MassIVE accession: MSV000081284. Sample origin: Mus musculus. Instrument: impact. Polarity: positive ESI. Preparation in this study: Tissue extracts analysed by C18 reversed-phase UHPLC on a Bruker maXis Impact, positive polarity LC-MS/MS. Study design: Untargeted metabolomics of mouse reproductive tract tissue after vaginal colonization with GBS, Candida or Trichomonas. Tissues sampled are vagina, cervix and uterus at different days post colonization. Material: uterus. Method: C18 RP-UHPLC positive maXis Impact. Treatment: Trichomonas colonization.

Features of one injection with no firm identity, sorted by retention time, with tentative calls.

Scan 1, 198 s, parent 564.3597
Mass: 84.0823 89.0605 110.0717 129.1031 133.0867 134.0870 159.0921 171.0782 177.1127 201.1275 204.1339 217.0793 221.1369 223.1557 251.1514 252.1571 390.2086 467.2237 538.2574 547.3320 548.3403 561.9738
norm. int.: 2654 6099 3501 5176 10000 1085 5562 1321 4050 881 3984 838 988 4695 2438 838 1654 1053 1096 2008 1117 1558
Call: [M+NH4]+ of C24H50O13, probably dodecaethylene glycol, OCCOCCOCCOCCOCCOCCOCCOCCOCCOCCOCCOCCO.

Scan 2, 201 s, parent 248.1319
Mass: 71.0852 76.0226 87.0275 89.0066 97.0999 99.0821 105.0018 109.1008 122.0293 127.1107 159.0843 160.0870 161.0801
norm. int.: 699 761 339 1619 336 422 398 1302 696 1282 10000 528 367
ann: [C5H11+ (loss of C6H11NO3S)] [C2H6NS+ (loss of C9H16O3)] - [C3H5OS+ (loss of C8H17NO2)] - - - [C8H13+ (loss of C3H9NO3S)] - - [C8H15OS+ (loss of C3H7NO2)] - -
Call: Best ion formula, uncertain: C11H22NO3S+. This scan alone may not settle the call. (p = 0.81)

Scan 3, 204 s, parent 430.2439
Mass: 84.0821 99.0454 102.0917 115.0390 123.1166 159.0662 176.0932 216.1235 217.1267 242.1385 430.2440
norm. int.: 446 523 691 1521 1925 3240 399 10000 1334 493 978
ann: - - [C5H12NO+] [C5H7O3+ (*C(=O)CCC(=O)OC)] [C9H15+] [C7H11O4+ (*CCOC(=O)CCC(=O)OC)] - [C10H18NO4+] - [C12H20NO4+ (loss of C9H16O4)] [C21H36NO8+ (precursor)]
Call: [M+H]+ of C21H35NO8, probably COC(=O)CCC(=O)OCCN1C(C)(C)CC(OC(=O)CCC(=O)OC)CC1(C)C. Likely class: Carboxylic acids and derivatives. (p = 0.78).
Possible structures for C21H35NO8 [M+H]+ (probability): COC(=O)CCC(=O)OCCN1C(C)(C)CC(OC(=O)CCC(=O)OC)CC1(C)C, p=0.78; not listed, p=0.22

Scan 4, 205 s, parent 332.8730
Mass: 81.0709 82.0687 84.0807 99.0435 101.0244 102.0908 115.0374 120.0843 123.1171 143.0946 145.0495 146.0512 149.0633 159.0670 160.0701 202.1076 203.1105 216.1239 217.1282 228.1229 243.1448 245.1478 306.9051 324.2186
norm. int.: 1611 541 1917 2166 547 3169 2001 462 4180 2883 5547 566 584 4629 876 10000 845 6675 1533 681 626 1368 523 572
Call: By mass alone: 123.1171 C9H15+, 84.0807 C5H10N+. Formula: undetermined. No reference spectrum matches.

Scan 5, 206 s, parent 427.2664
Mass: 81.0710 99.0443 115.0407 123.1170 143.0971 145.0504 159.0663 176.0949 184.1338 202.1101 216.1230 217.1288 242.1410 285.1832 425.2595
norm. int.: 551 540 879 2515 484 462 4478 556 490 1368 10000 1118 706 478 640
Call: By mass alone: 123.1170 C9H15+, 99.0443 C5H7O2+. Formula: undetermined. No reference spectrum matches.

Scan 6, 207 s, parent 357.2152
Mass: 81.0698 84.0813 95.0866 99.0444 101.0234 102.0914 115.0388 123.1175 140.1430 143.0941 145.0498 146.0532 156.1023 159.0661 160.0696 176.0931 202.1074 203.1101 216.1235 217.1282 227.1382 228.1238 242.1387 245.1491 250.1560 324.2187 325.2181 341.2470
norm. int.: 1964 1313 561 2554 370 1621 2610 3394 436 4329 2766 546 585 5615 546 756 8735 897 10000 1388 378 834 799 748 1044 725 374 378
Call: Probably not a sample metabolite as such: magnesium adduct ion, MgC17H34N2O2Cl+. (p = 0.51)

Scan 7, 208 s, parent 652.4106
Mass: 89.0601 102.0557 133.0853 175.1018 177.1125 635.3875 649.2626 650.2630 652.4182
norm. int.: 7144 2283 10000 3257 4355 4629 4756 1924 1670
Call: Ion formula C28H62NO15+; adduct and structure open. This scan alone may not settle the call.

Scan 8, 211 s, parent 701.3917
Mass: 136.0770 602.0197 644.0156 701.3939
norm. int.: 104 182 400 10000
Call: Best ion formula, uncertain: C30H62NaO16+. This ion alone may not settle the call.

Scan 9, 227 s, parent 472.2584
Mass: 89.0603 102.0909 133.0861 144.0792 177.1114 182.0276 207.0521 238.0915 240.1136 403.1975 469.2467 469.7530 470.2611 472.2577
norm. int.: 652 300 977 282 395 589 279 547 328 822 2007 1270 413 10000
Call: By mass alone: 133.0861 C6H13O3+, 89.0603 C4H9O2+. Formula: undetermined. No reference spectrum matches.

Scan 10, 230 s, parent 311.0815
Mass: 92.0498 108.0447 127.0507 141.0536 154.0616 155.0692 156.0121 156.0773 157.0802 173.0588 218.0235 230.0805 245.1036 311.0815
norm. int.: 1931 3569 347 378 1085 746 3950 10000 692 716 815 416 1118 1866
ann: [C6H6N+ (*c1ccc(N)cc1)] [C6H6NO+] - - [C6H8N3O2+ (*Nc1cc(OC)nc(OC)n1)] - [C6H6NO2S+ (*S(=O)(=O)c1ccc(N)cc1)] [C6H10N3O2+ (*Nc1cc(OC)nc(OC)n1)] - - [C6H8N3O4S+ (*S(=O)(=O)Nc1cc(OC)nc(OC)n1)] - [C12H13N4O2+ (loss of H2O2S)] [C12H15N4O4S+ (precursor)]
Call: [M+H]+ of C12H14N4O4S, probably Sulfadimethoxine, COc1cc(NS(=O)(=O)c2ccc(N)cc2)nc(OC)n1. (p = 0.79).
Possible structures for C12H14N4O4S [M+H]+ (probability): Sulfadimethoxine, COc1cc(NS(=O)(=O)c2ccc(N)cc2)nc(OC)n1, p=0.79; sulphamoprine, COc1cc(OC)nc(NS(=O)(=O)c2ccc(N)cc2)n1, p=0.09; Sulfadoxine, COc1ncnc(NS(=O)(=O)c2ccc(N)cc2)c1OC, p=0.05; not listed, p=0.07

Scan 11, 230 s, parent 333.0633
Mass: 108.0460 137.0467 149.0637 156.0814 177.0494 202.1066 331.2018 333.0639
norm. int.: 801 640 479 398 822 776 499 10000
ann: - [C5H5N4O+ (loss of C7H9NaO3S)] - [C11H10N+ (loss of CH4N3NaO4S)] [C9H9N2S+ (loss of C3H5N2NaO4)] - - [C12H14N4NaO4S+ (precursor)]
Call: Tentatively Sulfadoxine, COc1ncnc(NS(=O)(=O)c2ccc(N)cc2)c1OC (C12H14N4O4S, [M+Na]+). (p = 0.55).
Possible structures for C12H14N4O4S [M+Na]+ (probability): Sulfadoxine, COc1ncnc(NS(=O)(=O)c2ccc(N)cc2)c1OC, p=0.55; not listed, p=0.45

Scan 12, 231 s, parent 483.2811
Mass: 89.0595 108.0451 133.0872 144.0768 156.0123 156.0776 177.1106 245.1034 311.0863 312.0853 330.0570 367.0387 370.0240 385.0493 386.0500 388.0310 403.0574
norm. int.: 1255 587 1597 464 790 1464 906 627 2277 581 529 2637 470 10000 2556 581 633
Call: By mass alone: 156.0776 C6H10N3O2+, 108.0451 C6H6NO+, 89.0595 C4H9O2+. Formula: undetermined. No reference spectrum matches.

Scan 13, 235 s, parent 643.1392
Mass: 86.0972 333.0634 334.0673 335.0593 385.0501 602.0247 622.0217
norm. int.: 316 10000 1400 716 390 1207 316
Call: Best ion formula, uncertain: C24H28N8NaO8S2+. (p = 0.79)

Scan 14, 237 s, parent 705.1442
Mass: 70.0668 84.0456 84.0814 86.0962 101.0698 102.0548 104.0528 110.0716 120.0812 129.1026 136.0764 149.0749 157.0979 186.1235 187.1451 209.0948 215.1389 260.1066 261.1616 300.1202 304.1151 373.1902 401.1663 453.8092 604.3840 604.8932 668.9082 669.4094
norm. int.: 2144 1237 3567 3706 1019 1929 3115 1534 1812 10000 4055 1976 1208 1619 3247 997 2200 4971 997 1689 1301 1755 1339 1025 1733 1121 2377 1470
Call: By mass alone: 157.0979 C7H13N2O2+, 136.0764 C8H10NO+, 129.1026 C6H13N2O+, 120.0812 C8H10N+, 110.0716 C5H8N3+, 102.0548 C4H8NO2+, 86.0962 C5H12N+, 84.0814 C5H10N+. Formula: undetermined. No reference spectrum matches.

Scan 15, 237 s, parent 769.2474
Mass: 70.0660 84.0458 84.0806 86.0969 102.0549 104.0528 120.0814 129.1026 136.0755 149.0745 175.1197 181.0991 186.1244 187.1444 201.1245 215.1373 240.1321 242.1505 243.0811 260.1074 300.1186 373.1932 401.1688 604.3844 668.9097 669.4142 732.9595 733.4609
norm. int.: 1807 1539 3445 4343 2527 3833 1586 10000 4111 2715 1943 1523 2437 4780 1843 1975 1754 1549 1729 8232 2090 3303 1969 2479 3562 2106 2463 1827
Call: By mass alone: 129.1026 C6H13N2O+, 120.0814 C8H10N+, 102.0549 C4H8NO2+, 86.0969 C5H12N+, 84.0806 C5H10N+, 70.0660 C4H8N+. Formula: undetermined. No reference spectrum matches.

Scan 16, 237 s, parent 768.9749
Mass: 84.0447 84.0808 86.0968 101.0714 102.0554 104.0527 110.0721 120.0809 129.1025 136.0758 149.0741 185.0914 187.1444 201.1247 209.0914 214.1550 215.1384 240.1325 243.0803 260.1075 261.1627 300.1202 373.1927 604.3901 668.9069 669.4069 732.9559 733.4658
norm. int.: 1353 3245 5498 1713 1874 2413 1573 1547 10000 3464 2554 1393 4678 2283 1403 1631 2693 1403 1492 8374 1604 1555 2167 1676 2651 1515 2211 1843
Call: Losses from the precursor: 2 H2O to 732.9559. By mass alone: 136.0758 C8H10NO+, 129.1025 C6H13N2O+, 120.0809 C8H10N+, 102.0554 C4H8NO2+, 101.0714 C4H9N2O+, 86.0968 C5H12N+, 84.0808 C5H10N+, 84.0447 C4H6NO+. Formula: undetermined. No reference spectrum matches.

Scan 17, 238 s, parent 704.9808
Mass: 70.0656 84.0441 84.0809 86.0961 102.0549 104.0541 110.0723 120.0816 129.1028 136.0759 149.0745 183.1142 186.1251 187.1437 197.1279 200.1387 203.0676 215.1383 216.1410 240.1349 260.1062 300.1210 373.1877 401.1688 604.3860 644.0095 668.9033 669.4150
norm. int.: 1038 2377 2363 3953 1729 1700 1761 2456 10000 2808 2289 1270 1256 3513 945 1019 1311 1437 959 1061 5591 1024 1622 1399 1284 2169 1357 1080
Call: By mass alone: 136.0759 C8H10NO+, 129.1028 C6H13N2O+, 120.0816 C8H10N+, 102.0549 C4H8NO2+, 86.0961 C5H12N+, 84.0809 C5H10N+, 84.0441 C4H6NO+, 70.0656 C4H8N+. Formula: undetermined. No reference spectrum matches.

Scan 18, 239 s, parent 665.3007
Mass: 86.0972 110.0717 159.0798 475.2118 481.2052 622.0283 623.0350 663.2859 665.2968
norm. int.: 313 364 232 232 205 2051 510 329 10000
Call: By mass alone: 110.0717 C5H8N3+, 86.0972 C5H12N+. Formula: undetermined. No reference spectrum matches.

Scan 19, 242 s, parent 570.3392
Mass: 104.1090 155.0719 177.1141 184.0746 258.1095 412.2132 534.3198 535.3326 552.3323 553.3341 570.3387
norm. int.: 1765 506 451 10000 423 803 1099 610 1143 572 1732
ann: - - - - - - [C26H49NO8P+ (loss of 2 H2O)] - [C26H51NO9P+ (loss of H2O)] - [C26H53NO10P+ (precursor)]
Call: Tentatively the lipid LPC 18:1;O3 (C26H52NO10P, [M+H]+). (p = 0.91)
